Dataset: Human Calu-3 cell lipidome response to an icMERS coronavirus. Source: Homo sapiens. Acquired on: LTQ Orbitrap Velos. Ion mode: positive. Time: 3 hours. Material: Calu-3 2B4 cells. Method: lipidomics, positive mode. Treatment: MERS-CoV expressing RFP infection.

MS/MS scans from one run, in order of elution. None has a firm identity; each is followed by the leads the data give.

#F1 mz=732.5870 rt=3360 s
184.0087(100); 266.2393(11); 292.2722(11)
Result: Ion formula probably C41H83NO7P+. This scan alone may not settle the call.

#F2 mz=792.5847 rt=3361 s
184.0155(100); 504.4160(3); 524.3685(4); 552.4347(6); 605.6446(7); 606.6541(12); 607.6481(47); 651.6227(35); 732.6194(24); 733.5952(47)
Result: Ion formula probably C46H83NO7P+. This scan alone may not settle the call.

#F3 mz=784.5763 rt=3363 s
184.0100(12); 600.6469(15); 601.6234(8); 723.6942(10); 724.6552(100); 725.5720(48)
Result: Ion formula probably C44H83NO8P+. This scan alone may not settle the call. Some main peaks are unassigned, so the spectrum may be mixed.

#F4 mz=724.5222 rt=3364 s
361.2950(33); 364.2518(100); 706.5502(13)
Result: Ion formula probably C41H75NO7P+.

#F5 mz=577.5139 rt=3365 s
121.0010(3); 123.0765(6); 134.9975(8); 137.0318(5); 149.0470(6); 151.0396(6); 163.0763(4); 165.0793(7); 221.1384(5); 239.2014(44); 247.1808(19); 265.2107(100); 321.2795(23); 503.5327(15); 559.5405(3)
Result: Ion formula probably C37H69O4+. This scan alone may not settle the call.

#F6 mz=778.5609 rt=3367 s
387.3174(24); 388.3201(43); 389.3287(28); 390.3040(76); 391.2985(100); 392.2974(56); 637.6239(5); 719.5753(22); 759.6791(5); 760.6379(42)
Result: Ion formula probably C45H79NO7P+. The selected precursor is its M+2 isotope peak.

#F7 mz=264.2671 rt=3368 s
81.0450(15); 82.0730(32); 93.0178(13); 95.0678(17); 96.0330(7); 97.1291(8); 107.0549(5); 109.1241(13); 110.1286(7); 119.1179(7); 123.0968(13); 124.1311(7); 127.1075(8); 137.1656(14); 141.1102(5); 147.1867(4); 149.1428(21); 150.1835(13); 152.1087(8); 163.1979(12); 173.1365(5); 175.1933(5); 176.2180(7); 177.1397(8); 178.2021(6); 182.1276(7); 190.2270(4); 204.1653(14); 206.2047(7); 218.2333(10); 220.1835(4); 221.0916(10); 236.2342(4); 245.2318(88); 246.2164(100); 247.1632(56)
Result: No formula scored well. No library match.

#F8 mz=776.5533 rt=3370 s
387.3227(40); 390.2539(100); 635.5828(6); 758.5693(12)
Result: Ion formula probably C45H79NO7P+.

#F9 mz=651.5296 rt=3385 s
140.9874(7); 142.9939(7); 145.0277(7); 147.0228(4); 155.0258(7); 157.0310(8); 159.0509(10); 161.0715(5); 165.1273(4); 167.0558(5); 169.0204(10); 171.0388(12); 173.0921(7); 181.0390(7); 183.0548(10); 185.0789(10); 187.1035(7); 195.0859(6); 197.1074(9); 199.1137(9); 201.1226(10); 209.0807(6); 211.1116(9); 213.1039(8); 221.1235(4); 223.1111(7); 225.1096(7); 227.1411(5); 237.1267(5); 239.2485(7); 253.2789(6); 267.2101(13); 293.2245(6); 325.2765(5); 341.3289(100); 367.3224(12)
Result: Composition C43H71O4+; not identified further. This scan alone may not settle the call. Some main peaks are unassigned, so the spectrum may be mixed.

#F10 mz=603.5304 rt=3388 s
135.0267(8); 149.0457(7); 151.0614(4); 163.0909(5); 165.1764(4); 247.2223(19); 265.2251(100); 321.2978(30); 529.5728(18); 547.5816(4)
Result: Composition C39H71O4+; not identified further. This scan alone may not settle the call. Some main peaks are unassigned, so the spectrum may be mixed.

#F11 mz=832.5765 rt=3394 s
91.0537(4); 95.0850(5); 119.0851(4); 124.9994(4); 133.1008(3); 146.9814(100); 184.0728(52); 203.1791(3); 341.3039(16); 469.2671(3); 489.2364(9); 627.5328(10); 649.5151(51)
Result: Likely formula C46H84NO8P ([M+Na]+, ion C46H84NNaO8P+). Class: Glycerophospholipids.
Annotated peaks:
95.0850: C7H11+
119.0851: C9H11+
146.9814: C2H5NaO4P+
341.3039: C21H41O3+
489.2364: C25H39NaO6P+

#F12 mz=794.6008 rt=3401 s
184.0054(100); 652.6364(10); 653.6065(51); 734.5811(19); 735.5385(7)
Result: Ion formula probably C46H85NO7P+. This scan alone may not settle the call.

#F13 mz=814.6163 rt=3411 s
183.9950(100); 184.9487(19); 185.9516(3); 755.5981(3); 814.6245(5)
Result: Tentatively the lipid PC 38:3 (C46H86NO8P, [M+H]+). The selected precursor is its M+2 isotope peak.

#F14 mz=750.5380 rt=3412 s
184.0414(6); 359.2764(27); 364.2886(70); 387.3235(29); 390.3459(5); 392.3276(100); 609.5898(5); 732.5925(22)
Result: Ion formula probably C43H77NO7P+.
Annotated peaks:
387.3235: C26H43O2+
392.3276: C21H47NO3P+

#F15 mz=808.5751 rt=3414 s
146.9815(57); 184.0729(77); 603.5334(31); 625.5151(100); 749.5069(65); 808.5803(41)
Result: Ion formula probably C44H84NNaO8P+. Class: Glycerophospholipids.
Annotated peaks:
146.9815: C2H5NaO4P+
603.5334: C39H71O4+
749.5069: C41H75NaO8P+ (loss of C3H9N)
808.5803: C44H84NNaO8P+ precursor

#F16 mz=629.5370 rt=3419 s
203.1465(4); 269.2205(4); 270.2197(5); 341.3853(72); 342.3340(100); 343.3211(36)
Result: Ion formula probably C41H71O4+. The selected precursor is its M+2 isotope peak.
